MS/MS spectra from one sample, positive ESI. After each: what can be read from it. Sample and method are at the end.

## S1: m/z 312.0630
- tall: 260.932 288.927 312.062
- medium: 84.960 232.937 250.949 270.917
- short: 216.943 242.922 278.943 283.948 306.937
Reads as inorganic or metal-containing ion. Observed at 4.6 min.

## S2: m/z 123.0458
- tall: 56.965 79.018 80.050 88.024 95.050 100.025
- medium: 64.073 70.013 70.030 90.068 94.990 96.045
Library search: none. Formula: undetermined. Low-mass fragments fit 95.050 C6H7O+, 79.018 C5H3O+. Observed at 4.6 min.

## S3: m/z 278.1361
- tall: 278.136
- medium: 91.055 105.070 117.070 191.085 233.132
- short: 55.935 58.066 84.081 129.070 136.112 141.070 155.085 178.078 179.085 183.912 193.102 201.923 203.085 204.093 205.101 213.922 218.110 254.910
Reads as inorganic or metal-containing ion. This scan alone may not settle the call. Observed at 4.6 min.

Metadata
Mass spectrometer: Q Exactive Plus
Study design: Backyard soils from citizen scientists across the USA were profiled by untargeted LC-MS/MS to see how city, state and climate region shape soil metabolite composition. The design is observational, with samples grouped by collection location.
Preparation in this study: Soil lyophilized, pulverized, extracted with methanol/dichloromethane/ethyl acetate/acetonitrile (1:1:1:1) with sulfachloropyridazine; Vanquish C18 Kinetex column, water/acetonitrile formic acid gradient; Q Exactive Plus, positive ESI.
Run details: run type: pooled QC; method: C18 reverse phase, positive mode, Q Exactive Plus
Data set: Universtiy of Oklahoma USA soils 2019
